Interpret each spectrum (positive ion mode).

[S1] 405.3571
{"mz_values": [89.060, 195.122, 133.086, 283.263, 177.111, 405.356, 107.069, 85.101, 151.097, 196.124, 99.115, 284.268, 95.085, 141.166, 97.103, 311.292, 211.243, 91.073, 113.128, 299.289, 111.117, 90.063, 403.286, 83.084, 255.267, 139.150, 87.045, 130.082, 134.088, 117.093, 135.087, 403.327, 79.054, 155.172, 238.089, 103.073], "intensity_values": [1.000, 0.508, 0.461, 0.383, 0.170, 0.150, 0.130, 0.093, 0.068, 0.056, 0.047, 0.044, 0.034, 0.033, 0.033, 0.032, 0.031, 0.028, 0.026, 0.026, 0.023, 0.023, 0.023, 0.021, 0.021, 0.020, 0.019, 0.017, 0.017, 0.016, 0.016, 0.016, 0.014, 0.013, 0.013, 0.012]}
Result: Tentatively 2-[2-[2-(2-pentadecoxyethoxy)ethoxy]ethoxy]ethanol, CCCCCCCCCCCCCCCOCCOCCOCCOCCO or a related isomer (C23H48O5, [M+H]+). Class: Organooxygen compounds. Elutes at 6.0 min.
Ranked candidates for C23H48O5 [M+H]+: 0.67 2-[2-[2-(2-pentadecoxyethoxy)ethoxy]ethoxy]ethanol, CCCCCCCCCCCCCCCOCCOCCOCCOCCO; 0.33 not listed

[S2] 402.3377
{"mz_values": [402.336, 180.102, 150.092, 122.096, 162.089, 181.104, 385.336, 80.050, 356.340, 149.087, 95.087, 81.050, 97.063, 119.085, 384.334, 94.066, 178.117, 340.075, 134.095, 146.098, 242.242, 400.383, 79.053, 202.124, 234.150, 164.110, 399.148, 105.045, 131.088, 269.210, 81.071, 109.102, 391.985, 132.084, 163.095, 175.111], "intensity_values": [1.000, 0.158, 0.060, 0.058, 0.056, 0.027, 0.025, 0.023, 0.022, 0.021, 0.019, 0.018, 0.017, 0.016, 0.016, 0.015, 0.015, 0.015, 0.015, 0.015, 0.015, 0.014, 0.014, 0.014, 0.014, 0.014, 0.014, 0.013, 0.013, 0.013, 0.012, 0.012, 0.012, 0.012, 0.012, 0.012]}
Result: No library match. Ranked ion formulas (unconfirmed): C26H44NO2+, score 0.38. Low-mass fragments fit 150.092 C9H12NO+, 122.096 C8H12N+, 119.085 C9H11+, 105.045 C6H5N2+, 80.050 C5H6N+. Elutes at 6.9 min.

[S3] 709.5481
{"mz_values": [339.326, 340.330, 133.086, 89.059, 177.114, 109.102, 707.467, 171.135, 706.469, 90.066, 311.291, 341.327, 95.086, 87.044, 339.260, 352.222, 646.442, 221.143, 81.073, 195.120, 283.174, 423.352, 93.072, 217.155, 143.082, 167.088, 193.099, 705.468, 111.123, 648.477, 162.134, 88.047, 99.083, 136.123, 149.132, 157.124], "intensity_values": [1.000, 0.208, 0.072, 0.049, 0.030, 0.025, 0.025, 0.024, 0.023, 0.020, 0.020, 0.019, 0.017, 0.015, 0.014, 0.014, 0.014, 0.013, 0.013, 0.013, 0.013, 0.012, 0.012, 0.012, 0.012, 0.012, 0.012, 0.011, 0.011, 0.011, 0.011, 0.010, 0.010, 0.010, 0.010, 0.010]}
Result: Ion formula probably C38H77O11+. Another ion of the same compound would help confirm this. Elutes at 6.9 min.

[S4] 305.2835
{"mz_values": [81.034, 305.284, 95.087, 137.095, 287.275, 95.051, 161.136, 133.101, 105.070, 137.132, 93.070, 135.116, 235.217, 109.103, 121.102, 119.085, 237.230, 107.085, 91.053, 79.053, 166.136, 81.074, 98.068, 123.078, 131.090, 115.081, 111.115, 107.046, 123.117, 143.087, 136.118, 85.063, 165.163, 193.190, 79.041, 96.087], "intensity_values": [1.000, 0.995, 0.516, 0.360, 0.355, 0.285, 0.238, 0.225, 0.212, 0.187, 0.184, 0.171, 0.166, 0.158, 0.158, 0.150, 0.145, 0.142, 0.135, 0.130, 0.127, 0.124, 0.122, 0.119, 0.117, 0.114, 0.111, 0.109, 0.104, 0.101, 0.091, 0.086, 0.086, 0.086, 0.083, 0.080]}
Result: Ion formula probably C21H37O+. This scan alone may not settle the call. Elutes at 6.3 min.

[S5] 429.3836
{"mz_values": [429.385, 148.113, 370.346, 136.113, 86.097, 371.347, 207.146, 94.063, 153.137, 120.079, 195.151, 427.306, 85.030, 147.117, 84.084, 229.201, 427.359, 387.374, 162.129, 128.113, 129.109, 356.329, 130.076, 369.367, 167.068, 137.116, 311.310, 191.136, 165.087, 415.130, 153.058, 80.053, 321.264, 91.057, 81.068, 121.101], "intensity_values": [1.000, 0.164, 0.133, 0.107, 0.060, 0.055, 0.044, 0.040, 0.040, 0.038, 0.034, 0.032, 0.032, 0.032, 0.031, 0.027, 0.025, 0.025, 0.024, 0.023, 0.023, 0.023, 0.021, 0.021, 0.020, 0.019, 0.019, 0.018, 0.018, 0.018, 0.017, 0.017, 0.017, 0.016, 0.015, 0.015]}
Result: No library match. No formula scored well. Precursor loses C2H2O to 387.374. Low-mass fragments fit 121.101 C9H13+, 86.097 C5H12N+. Elutes at 6.8 min.

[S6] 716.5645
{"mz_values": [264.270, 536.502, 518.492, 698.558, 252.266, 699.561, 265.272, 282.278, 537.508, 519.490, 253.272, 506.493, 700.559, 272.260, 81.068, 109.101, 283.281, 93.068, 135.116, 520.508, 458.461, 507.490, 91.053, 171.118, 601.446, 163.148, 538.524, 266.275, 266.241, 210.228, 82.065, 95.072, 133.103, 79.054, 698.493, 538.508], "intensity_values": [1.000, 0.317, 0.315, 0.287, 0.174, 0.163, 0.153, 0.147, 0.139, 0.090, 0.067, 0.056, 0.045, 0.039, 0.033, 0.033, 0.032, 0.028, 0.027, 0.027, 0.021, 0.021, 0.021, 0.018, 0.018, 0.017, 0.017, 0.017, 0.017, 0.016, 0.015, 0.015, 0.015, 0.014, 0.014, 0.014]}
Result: Ion formula C40H78NO9+; adduct and structure open. Elutes at 7.0 min.

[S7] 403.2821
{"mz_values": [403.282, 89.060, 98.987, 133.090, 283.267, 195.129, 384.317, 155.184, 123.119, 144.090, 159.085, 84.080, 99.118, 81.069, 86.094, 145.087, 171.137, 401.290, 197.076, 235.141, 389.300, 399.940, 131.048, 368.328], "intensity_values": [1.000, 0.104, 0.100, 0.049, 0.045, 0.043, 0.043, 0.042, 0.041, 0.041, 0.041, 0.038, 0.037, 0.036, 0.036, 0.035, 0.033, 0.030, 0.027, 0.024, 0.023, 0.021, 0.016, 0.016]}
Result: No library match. No formula scored well. Low-mass fragments fit 89.060 C4H9O2+, 81.069 C6H9+. Elutes at 5.9 min.

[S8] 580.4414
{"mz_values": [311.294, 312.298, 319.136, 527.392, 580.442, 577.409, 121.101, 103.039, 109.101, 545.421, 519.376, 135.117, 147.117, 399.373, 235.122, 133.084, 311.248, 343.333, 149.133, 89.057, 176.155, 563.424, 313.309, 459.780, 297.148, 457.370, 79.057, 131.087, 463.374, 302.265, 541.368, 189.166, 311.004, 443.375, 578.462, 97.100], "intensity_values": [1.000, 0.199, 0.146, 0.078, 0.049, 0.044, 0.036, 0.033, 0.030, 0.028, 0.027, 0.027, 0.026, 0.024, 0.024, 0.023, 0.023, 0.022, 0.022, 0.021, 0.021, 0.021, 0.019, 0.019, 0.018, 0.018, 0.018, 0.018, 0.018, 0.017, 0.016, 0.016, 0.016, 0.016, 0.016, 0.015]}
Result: Tentatively CCCCCCCCCCCCCCCCCC(=O)OCCOCCOCCOCCOCCOCC(=O)O or a related isomer (C30H58O9, [M+NH4]+). Elutes at 6.4 min.
Ranked candidates for C30H58O9 [M+NH4]+: 0.64 CCCCCCCCCCCCCCCCCC(=O)OCCOCCOCCOCCOCCOCC(=O)O; 0.36 not listed

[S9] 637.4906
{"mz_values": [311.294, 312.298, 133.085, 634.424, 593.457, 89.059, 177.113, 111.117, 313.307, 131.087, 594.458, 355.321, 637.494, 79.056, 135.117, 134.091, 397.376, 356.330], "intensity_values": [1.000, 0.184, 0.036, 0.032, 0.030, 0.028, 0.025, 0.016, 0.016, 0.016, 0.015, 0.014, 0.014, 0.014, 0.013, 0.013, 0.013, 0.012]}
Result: Tentatively CCCCCCCCCCCCCCCCCC(=O)OCCOCCOCCOCCOCCOCCOCCOCCO or a related isomer (C34H68O10, [M+H]+). Class: Fatty Acyls. Elutes at 6.3 min.
Ranked candidates for C34H68O10 [M+H]+: 0.63 CCCCCCCCCCCCCCCCCC(=O)OCCOCCOCCOCCOCCOCCOCCOCCO; 0.37 not listed

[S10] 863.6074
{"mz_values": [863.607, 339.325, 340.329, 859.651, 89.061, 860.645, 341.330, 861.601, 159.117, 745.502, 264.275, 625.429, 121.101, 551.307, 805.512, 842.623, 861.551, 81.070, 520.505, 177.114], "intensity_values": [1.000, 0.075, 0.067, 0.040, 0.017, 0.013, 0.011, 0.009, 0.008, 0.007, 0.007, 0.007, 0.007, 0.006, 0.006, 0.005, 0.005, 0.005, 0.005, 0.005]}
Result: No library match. No formula scored well. Low-mass fragments fit 159.117 C12H15+, 121.101 C9H13+, 81.070 C6H9+. Elutes at 6.6 min.

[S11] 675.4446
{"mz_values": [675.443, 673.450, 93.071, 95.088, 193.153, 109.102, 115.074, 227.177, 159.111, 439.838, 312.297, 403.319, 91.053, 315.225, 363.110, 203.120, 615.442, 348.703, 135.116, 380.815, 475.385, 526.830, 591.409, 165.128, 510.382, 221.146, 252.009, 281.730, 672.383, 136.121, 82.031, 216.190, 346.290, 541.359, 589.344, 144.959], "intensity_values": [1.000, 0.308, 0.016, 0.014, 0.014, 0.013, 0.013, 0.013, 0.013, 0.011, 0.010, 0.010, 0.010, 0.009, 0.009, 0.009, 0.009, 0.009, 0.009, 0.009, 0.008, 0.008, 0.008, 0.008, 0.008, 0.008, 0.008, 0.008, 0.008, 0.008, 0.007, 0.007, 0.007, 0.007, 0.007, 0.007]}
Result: Ion formula probably C34H68KO10+. Another ion of the same compound would help confirm this. Elutes at 6.3 min.

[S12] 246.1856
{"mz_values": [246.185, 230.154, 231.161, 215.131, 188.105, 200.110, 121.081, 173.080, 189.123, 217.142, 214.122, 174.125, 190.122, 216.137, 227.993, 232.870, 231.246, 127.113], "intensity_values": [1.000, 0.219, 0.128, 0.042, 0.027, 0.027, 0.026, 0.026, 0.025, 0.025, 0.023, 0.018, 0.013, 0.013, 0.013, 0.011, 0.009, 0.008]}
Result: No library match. Ranked ion formulas (unconfirmed): C16H24NO+, score 0.66. Elutes at 5.2 min.

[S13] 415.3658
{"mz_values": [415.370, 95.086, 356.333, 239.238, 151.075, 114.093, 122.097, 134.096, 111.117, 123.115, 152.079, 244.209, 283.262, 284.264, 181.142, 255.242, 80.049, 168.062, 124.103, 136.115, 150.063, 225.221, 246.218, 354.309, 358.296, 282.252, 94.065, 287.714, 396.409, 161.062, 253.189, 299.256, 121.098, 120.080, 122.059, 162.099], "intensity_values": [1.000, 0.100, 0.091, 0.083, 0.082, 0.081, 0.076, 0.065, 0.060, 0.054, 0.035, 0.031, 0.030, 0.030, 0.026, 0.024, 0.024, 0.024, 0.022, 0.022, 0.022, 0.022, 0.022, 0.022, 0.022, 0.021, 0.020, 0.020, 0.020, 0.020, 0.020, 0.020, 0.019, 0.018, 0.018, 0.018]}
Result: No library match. No formula scored well. Low-mass fragments fit 151.075 C9H11O2+, 122.097 C8H12N+, 111.117 C8H15+, 95.086 C7H11+, 80.049 C5H6N+. Elutes at 6.6 min.

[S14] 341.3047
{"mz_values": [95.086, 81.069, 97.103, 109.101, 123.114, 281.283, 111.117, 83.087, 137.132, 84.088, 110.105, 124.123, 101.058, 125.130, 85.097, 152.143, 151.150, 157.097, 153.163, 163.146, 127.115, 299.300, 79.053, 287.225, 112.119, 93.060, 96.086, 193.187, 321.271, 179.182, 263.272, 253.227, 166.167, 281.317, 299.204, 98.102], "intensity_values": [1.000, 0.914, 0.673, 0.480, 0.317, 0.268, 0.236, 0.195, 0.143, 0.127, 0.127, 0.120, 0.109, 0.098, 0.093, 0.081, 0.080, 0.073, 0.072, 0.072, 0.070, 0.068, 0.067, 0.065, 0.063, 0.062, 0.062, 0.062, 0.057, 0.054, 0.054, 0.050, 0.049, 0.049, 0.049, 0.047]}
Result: Ion C21H41O3+, likely [M+H]+ of C21H40O3; structure open. This scan alone may not settle the call. Elutes at 6.1 min.

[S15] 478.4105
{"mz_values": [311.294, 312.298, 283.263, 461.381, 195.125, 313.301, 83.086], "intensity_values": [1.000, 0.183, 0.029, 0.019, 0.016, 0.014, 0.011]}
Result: Ion formula C26H56NO6+; adduct and structure open. Much of the strong signal is not assigned to this ion. Elutes at 6.6 min.

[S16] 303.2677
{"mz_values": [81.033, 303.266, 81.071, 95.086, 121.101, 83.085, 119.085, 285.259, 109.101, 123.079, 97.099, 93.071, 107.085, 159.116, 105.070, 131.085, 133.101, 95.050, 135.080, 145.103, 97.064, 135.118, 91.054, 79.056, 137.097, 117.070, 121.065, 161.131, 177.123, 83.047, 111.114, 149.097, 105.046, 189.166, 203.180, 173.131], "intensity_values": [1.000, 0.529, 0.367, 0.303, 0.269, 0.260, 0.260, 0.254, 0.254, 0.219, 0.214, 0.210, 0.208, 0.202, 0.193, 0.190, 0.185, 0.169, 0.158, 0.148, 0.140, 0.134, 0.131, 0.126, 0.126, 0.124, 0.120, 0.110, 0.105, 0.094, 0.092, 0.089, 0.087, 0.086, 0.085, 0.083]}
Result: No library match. No formula scored well. Low-mass fragments fit 121.101 C9H13+, 119.085 C9H11+, 95.086 C7H11+, 83.085 C6H11+, 81.033 C5H5O+. Elutes at 5.7 min.

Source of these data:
Organism: Homo sapiens
MS platform: maXis
Study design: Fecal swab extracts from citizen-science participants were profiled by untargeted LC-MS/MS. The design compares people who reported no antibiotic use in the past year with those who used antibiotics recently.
Sample metadata: method: RP C18 LC-MS/MS positive, maXis qTOF; material: feces (swab extract); extract: 90% ethanol
Project: AMG 500 antibiotics 09222016
